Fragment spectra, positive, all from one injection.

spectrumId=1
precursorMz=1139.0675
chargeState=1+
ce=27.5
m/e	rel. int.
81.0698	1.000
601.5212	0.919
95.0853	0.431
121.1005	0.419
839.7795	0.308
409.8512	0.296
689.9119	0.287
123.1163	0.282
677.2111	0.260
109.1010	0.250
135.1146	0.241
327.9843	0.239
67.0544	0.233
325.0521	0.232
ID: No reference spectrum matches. No formula scored well. Low-mass fragments fit 123.1163 C9H15+, 121.1005 C9H13+, 109.1010 C8H13+, 95.0853 C7H11+, 81.0698 C6H9+, 67.0544 C5H7+. Observed at 1617 s.

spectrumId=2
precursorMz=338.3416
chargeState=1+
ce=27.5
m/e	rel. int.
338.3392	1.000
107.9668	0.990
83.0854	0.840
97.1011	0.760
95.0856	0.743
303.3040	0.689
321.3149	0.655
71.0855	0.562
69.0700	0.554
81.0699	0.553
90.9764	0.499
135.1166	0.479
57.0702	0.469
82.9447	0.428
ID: Tentatively the lipid FA 22:1 amide (C22H43NO, [M+H]+). Estimated probability 0.66. Observed at 1626 s.
Peaks: 338.3392 C22H44NO+ precursor; 321.3149 C22H41O+ loss of NH3; 303.3040 C22H39+ loss of H2O + NH3; 135.1166 C10H15+; 97.1011 C7H13+; 95.0856 C7H11+; 83.0854 C6H11+; 81.0699 C6H9+; 71.0855 C5H11+; 69.0700 C5H9+; 57.0702 C4H9+

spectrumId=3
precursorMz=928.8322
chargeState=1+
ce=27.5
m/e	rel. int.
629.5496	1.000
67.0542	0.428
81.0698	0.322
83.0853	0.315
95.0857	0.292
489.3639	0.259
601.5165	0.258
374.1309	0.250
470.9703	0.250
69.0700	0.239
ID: Best ion formula, uncertain: C59H110NO6+. Observed at 1629 s.
Peaks: 629.5496 C41H73O4+; 601.5165 C39H69O4+; 95.0857 C7H11+; 83.0853 C6H11+; 81.0698 C6H9+; 69.0700 C5H9+; 67.0542 C5H7+

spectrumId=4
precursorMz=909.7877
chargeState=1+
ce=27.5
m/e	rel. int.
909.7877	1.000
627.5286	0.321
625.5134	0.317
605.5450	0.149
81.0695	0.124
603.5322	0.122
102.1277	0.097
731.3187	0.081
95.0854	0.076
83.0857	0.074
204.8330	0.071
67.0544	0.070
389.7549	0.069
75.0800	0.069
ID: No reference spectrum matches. No formula scored well. Low-mass fragments fit 102.1277 C6H16N+, 95.0854 C7H11+, 83.0857 C6H11+, 81.0695 C6H9+, 75.0800 C4H11O+, 67.0544 C5H7+. Observed at 1643 s.

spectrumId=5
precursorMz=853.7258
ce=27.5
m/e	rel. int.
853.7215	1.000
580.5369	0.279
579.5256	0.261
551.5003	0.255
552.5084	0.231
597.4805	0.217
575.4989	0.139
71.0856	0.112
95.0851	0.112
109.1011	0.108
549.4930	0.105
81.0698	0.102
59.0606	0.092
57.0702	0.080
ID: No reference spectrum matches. No formula scored well. Low-mass fragments fit 109.1011 C8H13+, 95.0851 C7H11+, 81.0698 C6H9+, 71.0856 C5H11+, 59.0606 C2H7N2+, 57.0702 C4H9+. Observed at 1644 s.

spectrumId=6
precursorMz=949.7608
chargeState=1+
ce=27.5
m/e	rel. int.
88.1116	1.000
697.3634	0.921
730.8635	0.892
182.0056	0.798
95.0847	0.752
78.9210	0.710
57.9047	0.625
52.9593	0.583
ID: Ion formula C59H106KO6+; adduct and structure open. This ion alone may not settle the call. Some main peaks are unassigned, so the spectrum may be mixed. Observed at 1650 s.

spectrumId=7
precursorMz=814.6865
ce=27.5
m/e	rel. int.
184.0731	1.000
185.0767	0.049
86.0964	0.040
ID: [M+H]+ of SM 42:2;O2, C47H93N2O6P. The selected precursor is its M+1 isotope peak. Estimated probability 0.93. The spectrum may be mixed. Observed at 1652 s.

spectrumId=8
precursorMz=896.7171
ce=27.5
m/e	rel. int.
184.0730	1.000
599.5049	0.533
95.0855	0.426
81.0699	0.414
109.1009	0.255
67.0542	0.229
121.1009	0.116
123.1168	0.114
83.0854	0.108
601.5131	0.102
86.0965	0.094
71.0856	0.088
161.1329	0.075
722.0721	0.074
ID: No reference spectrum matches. No formula scored well. Low-mass fragments fit 123.1168 C9H15+, 121.1009 C9H13+, 109.1009 C8H13+, 95.0855 C7H11+, 86.0965 C5H12N+, 83.0854 C6H11+, 81.0699 C6H9+, 71.0856 C5H11+, 67.0542 C5H7+. Observed at 1653 s.

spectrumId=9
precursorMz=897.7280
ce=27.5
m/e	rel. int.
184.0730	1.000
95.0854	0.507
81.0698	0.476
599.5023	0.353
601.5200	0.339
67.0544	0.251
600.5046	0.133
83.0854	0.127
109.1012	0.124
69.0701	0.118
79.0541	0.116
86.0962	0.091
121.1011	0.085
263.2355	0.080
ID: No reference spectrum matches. No formula scored well. Low-mass fragments fit 121.1011 C9H13+, 109.1012 C8H13+, 95.0854 C7H11+, 86.0962 C5H12N+, 83.0854 C6H11+, 81.0698 C6H9+, 79.0541 C6H7+, 69.0701 C5H9+, 67.0544 C5H7+. Observed at 1654 s.

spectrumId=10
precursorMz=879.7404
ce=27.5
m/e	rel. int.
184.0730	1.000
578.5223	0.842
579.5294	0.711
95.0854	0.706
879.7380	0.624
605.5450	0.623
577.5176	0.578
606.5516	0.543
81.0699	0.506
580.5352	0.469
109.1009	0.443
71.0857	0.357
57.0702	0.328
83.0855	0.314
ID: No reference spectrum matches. No formula scored well. Low-mass fragments fit 109.1009 C8H13+, 95.0854 C7H11+, 83.0855 C6H11+, 81.0699 C6H9+, 71.0857 C5H11+, 57.0702 C4H9+. Observed at 1654 s.

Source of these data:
Mass spectrometer: Thermo Q Exactive Orbitrap
Method: positive mode
Run type: pooled QC
This injection: treatment: High Fat Diet; sample source: Heart; genotype: CHCHD10 S55L Het
Project: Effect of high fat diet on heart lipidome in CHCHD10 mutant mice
